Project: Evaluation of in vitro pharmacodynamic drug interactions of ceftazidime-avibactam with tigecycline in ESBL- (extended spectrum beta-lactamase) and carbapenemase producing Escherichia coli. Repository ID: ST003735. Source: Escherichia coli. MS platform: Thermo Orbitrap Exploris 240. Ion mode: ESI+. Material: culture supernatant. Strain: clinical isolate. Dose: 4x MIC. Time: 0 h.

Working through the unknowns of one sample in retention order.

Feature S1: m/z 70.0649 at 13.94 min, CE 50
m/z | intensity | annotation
43.054 | 1 | C3H7+
68.049 | 1 | 
70.065 | 100 | precursor
Result: Composition C4H8N+; not identified further. May be an in-source fragment. Estimated probability 0.99.

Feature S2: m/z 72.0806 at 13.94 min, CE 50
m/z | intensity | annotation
55.054 | 100 | C4H7+
57.057 | 14 | 
72.081 | 89 | precursor
Result: Composition C4H10N+; not identified further. Estimated probability 1.00.

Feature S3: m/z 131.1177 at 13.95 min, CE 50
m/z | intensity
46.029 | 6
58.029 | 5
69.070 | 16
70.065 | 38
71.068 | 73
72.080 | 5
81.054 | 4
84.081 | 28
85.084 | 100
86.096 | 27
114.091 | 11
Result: Composition C6H15N2O+; not identified further. Much of the strong signal is not assigned to this ion. The spectrum may be mixed.

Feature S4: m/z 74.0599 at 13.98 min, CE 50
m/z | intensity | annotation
56.049 | 91 | C3H6N+
57.033 | 46 | C3H5O+
74.060 | 100 | precursor
Result: C3H8NO+; most likely C3H7NO as [M+H]+. No structure assigned. Estimated probability 0.89.
Ranked candidates for C3H7NO [M+H]+: 0.39 Aminoacetone, CC(=O)CN; 0.09 Propanamide, CCC(N)=O; 0.03 2-aminoprop-2-en-1-ol, C=C(N)CO; 0.49 none of these

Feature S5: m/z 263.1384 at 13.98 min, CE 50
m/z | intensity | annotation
63.326 | 5 | 
65.121 | 4 | 
70.065 | 100 | C4H8N+
83.417 | 5 | 
86.096 | 6 | C5H12N+
119.422 | 4 | 
166.489 | 5 | 
191.612 | 4 | 
228.417 | 32 | 
260.963 | 4 | 
Result: Tentative composition C14H19N2O3+. Estimated probability 0.57.
Ranked candidates for C14H18N2O3 [M+H]+: 0.20 Prolylyphenylalanine, O=C(O)C(Cc1ccccc1)NC(=O)C1CCCN1; 0.80 none of these

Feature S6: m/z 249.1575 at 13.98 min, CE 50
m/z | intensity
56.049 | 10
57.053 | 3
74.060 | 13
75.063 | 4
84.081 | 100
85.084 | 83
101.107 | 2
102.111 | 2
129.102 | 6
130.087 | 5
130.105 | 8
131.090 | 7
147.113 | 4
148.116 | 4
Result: Low-mass fragments fit 130.087 C6H12NO2+, 129.102 C6H13N2O+, 84.081 C5H10N+, 74.060 C3H8NO+, 56.049 C3H6N+. The spectrum may be mixed.

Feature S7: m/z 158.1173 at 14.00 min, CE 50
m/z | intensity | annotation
55.017 | 14 | C3H3O+
56.050 | 24 | C3H6N+
70.065 | 20 | C4H8N+
112.087 | 15 | 
112.112 | 100 | C7H14N+
135.016 | 12 | 
158.118 | 41 | precursor
Result: C8H16NO2+; most likely C8H15NO2 as [M+H]+. No structure assigned. Estimated probability 0.81.
Ranked candidates for C8H15NO2 [M+H]+: 0.18 2-(ethenylamino)-4-methylpentanoic acid, C=CNC(CC(C)C)C(=O)O; 0.09 2-methyl-4-(2-methylpropyl)-1,3-oxazolidin-5-one, CC(C)CC1NC(C)OC1=O; 0.06 2-(pentylideneamino)propanoic acid, CCCCC=NC(C)C(=O)O; 0.05 C=CNC(C(=O)O)C(C)CC (in silico); 0.62 none of these

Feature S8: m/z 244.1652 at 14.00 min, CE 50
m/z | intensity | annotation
70.065 | 100 | C4H8N+
70.645 | 9 | 
84.081 | 45 | C5H10N+
145.844 | 9 | 
228.422 | 19 | 
Result: Tentative composition C11H22N3O3+. Estimated probability 0.83.

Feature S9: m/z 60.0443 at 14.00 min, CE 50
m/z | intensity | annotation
42.034 | 24 | C2H4N+
43.018 | 34 | C2H3O+
44.781 | 2 | 
60.044 | 100 | precursor
Result: [M+H]+ of C2H5NO, probably Acetamide, CC(N)=O. Class: Carboximidic acids and derivatives. Estimated probability 0.80.
Ranked candidates for C2H5NO [M+H]+: 0.80 Acetamide, CC(N)=O; 0.20 none of these

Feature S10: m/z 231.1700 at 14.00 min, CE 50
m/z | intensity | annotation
55.054 | 12 | C4H7+
56.050 | 7 | C3H6N+
69.070 | 5 | C5H9+
70.065 | 6 | C4H8N+
72.081 | 85 | C4H10N+
74.060 | 4 | 
84.081 | 100 | C5H10N+
85.065 | 5 | C5H9O+
86.096 | 69 | C5H12N+
Result: Tentatively ValylIsoleucine, CCC(C)C(NC(=O)C(N)C(C)C)C(=O)O or a related isomer (C11H22N2O3, [M+H]+). Estimated probability 0.51.

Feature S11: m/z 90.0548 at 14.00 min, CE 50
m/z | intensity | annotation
44.049 | 100 | C2H6N+
47.119 | 3 | 
67.521 | 3 | 
72.081 | 6 | 
79.847 | 3 | 
Result: Tentatively Alanine, CC(N)C(=O)O (C3H7NO2, [M+H]+). Estimated probability 0.51.
Ranked candidates for C3H7NO2 [M+H]+: 0.51 Alanine, CC(N)C(=O)O; 0.13 Sarcosine, CNCC(=O)O; 0.36 none of these

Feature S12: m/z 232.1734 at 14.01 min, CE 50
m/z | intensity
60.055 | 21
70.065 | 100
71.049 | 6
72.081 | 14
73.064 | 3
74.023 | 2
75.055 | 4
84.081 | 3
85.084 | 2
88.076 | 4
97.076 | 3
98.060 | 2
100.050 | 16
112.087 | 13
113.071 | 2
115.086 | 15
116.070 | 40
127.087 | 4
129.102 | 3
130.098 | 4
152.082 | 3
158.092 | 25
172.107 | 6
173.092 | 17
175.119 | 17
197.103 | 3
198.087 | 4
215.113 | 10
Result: C11H23N2O3+; most likely C11H22N2O3 as [M+H]+. No structure assigned. The selected precursor is its M+1 isotope peak. Estimated probability 0.82. The spectrum may be mixed.

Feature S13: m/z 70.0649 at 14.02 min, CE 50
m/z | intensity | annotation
41.038 | 1 | C3H5+
43.054 | 1 | C3H7+
68.049 | 1 | 
70.065 | 100 | precursor
Result: Composition C4H8N+; not identified further. Estimated probability 0.99.

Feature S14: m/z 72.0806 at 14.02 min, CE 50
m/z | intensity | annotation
55.054 | 100 | C4H7+
57.057 | 15 | 
72.081 | 97 | precursor
Result: Composition C4H10N+; not identified further. May be an in-source fragment. Estimated probability 1.00.

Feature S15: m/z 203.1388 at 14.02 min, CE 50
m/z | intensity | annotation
59.271 | 29 | 
63.214 | 28 | 
69.034 | 30 | C4H5O+
84.081 | 82 | C5H10N+
85.252 | 28 | 
86.096 | 100 | C5H12N+
Result: Composition C9H19N2O3+; not identified further. Estimated probability 0.94.
